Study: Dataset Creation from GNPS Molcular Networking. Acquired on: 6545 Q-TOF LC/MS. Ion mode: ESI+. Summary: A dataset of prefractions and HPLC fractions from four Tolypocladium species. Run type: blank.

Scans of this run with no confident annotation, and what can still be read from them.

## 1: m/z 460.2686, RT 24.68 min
m/z 69.0331|24(C4H5O+) 71.0476|16 81.0325|19(C5H5O+) 119.0851|100(C9H11+) 120.0888|10 129.0555|19(C6H9O3+) 135.0792|30 230.1212|2 240.8991|18 278.2448|5 281.1446|18 294.1904|15(C13H28NO6+) 295.1180|5(C15H19O6+) 387.0193|8 400.9942|6 415.2095|22(C24H31O6+ (loss of C2H7N)) 416.2096|14 417.2169|2
Call: Tentative composition C26H38NO6+. This scan alone may not settle the call. Estimated probability 0.80.

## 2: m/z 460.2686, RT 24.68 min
m/z 57.0328|9(C3H5O+) 69.0328|8(C4H5O+) 111.0440|5(C6H7O2+) 119.0846|100(C9H11+) 120.0866|11 135.0800|25(C9H11O+) 267.0341|9 378.4130|1 387.9612|6 388.9644|5
Call: Tentative composition C26H38NO6+. This scan alone may not settle the call. Estimated probability 0.80.

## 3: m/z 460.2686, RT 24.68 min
m/z 57.0340|53(C3H5O+) 57.0670|1 59.0502|8 61.0289|8(C2H5O2+) 65.0388|20(C5H5+) 81.0343|8(C5H5O+) 91.0532|7(C7H7+) 107.0852|96(C8H11+) 117.0671|21 119.0851|100(C9H11+) 120.0891|26 139.0736|14 300.9289|12
Call: Tentative composition C26H38NO6+. This scan alone may not settle the call. Estimated probability 0.80.

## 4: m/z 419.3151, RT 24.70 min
m/z 55.0535|12(C4H7+) 57.0699|20(C4H9+) 58.0745|16 65.0379|19(C5H5+) 71.0869|30 93.0329|8(C6H5O+) 121.0296|25 122.0320|14 142.0757|11 149.0228|100(C8H5O3+) 150.0253|6 157.0987|18 186.0504|5
Call: Tentatively Diisononyl phthalate, CC(C)CCCCCCOC(=O)c1ccccc1C(=O)OCCCCCCC(C)C or a related isomer (C26H42O4, [M+H]+). Class: Benzene and substituted derivatives. This scan alone may not settle the call. Estimated probability 0.57.
Structure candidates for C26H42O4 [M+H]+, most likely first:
- 0.10 Diisononyl phthalate, CC(C)CCCCCCOC(=O)c1ccccc1C(=O)OCCCCCCC(C)C
- 0.05 Bis(3,5,5-trimethylhexyl) phthalate, CC(CCOC(=O)c1ccccc1C(=O)OCCC(C)CC(C)(C)C)CC(C)(C)C
- 0.05 CC(C)CCCCCCCOC(=O)c1ccccc1C(=O)OCCCCCC(C)C
- 0.80 not listed

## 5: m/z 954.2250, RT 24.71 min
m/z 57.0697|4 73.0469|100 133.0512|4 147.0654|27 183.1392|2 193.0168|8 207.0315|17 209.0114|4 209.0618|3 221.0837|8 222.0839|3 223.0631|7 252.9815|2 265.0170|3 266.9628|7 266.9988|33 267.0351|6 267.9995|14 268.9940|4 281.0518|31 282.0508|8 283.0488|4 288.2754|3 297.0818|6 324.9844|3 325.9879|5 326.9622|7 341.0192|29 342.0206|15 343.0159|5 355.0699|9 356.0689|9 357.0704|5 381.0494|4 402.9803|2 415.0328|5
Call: Likely siloxane background ion. Estimated probability 0.95.

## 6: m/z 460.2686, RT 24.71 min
m/z 104.0606|5 111.0429|6(C6H7O2+) 119.0848|100(C9H11+) 120.0880|10 123.0818|6 129.0558|4 135.0798|11(C9H11O+) 136.0852|3 147.0655|13(C6H11O4+) 177.1186|7 281.1425|2 282.1412|4 295.1199|2 386.9654|3 400.9816|1 415.2086|4(C24H31O6+ (loss of C2H7N)) 418.8429|2
Call: Tentative composition C26H38NO6+. This scan alone may not settle the call. Estimated probability 0.76.

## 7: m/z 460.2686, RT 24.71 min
m/z 53.0354|11 69.0342|5(C4H5O+) 73.0288|3 79.0541|5(C6H7+) 81.0329|18(C5H5O+) 85.0295|2 87.0426|10 101.0584|11 107.0854|23(C8H11+) 110.0907|3 119.0854|100(C9H11+) 120.0881|20 135.0799|26(C9H11O+) 136.0860|14 178.9996|3 210.1334|6(C8H20NO5+)
Call: Tentative composition C26H38NO6+. This scan alone may not settle the call. Estimated probability 0.80.

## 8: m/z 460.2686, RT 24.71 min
m/z 53.0403|30 55.0534|8(C4H7+) 57.0336|4(C3H5O+) 69.0331|45(C4H5O+) 77.0401|11 81.0694|20(C6H9+) 83.0501|21 95.0886|6 105.0700|24(C8H9+) 107.0851|99(C8H11+) 119.0850|100(C9H11+) 120.0899|13 135.0781|14 326.9626|21
Call: Tentative composition C26H38NO6+. This scan alone may not settle the call. Estimated probability 0.80.

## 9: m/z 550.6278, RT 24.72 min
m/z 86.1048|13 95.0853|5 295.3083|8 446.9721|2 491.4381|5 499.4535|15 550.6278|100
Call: Tentative composition C38H80N+.

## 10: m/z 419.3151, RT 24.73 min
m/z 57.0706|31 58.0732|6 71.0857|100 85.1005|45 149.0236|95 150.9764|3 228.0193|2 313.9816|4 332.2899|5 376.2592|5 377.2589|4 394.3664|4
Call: Formula candidates: C26H43O4+, score 0.75. Top candidate: [M+H]+ of C26H42O4. Under C26H43O4+: main product ions: 149.0236 C8H5O3+, 85.1005 C6H13+, 71.0857 C5H11+, 57.0706 C4H9+. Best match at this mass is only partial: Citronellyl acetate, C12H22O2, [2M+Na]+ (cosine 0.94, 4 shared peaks).

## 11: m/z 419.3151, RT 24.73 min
m/z 53.0386|29(C4H5+) 57.0704|51(C4H9+) 93.0330|15(C6H5O+) 121.0270|51 149.0237|100(C8H5O3+) 150.0296|8
Call: Tentatively Diisononyl phthalate, CC(C)CCCCCCOC(=O)c1ccccc1C(=O)OCCCCCCC(C)C or a related isomer (C26H42O4, [M+H]+). Class: Benzene and substituted derivatives. Estimated probability 0.58.
Structure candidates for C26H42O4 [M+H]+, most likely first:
- 0.58 Diisononyl phthalate, CC(C)CCCCCCOC(=O)c1ccccc1C(=O)OCCCCCCC(C)C
- 0.06 CC(C)CCCCCCCOC(=O)c1ccccc1C(=O)OCCCCCC(C)C
- 0.05 Dinonyl phthalate, CCCCCCCCCOC(=O)c1ccccc1C(=O)OCCCCCCCCC
- 0.05 Bis(3,5,5-trimethylhexyl) phthalate, CC(CCOC(=O)c1ccccc1C(=O)OCCC(C)CC(C)(C)C)CC(C)(C)C
- 0.04 CC(C)CCCCCCCCOC(=O)c1ccccc1C(=O)OCCCCC(C)C
- 0.22 not listed

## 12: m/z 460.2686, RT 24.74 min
m/z 81.0332|13(C5H5O+) 119.0343|7(C4H7O4+) 119.0847|100(C9H11+) 130.0610|2 133.0835|3 135.0800|14(C9H11O+) 145.0557|3 147.0636|13 173.0939|11 217.1170|2 281.1336|6 282.1366|4 295.1183|8(C15H19O6+) 351.2512|5(C21H35O4+) 396.7249|1 400.9810|3 415.2094|9(C24H31O6+ (loss of C2H7N)) 416.2087|2
Call: Tentative composition C26H38NO6+. Estimated probability 0.81.

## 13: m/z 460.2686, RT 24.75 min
m/z 57.0329|3 67.0537|5(C5H7+) 69.0346|14 73.0463|7 81.0321|4 92.0581|5 95.0853|3 99.0433|13(C5H7O2+) 103.0525|3 107.0846|20(C8H11+) 108.0869|5 119.0845|100(C9H11+) 120.0865|11 133.0986|7 135.0799|48(C9H11O+) 136.0810|6 157.1021|15 171.1788|3 374.2027|5 414.2235|6
Call: Tentative composition C26H38NO6+. This scan alone may not settle the call. Estimated probability 0.80.

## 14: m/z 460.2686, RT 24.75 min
m/z 58.0358|14 59.0302|27 60.0805|24(C3H10N+) 69.0344|5(C4H5O+) 73.0472|13 77.0379|5(C6H5+) 79.0547|28(C6H7+) 86.0786|14 91.0535|28(C7H7+) 92.0569|26 107.0854|53(C8H11+) 108.0880|18 119.0860|100(C9H11+) 135.0789|30 136.0810|5 191.1160|16 393.3145|13 432.1155|7
Call: Tentative composition C26H38NO6+. This scan alone may not settle the call. Estimated probability 0.80.

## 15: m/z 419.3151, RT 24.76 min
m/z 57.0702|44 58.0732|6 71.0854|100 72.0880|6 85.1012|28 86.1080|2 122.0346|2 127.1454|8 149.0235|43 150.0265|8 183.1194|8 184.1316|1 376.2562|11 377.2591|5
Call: Formula candidates: C26H43O4+, score 0.70. Top candidate: [M+H]+ of C26H42O4. Under C26H43O4+: fragments: 149.0235 C8H5O3+, 85.1012 C6H13+, 71.0854 C5H11+, 57.0702 C4H9+. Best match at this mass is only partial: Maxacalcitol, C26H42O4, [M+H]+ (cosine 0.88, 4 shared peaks).

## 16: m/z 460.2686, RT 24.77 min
m/z 65.0382|7(C5H5+) 69.0328|19(C4H5O+) 70.0348|5 99.0473|3 105.0700|10(C8H9+) 107.0834|9 111.0451|5 115.0530|6 119.0848|100(C9H11+) 120.0867|10 135.0786|29 371.9395|4 386.9656|2 401.9852|2
Call: Tentative composition C26H38NO6+. This scan alone may not settle the call. Estimated probability 0.80.
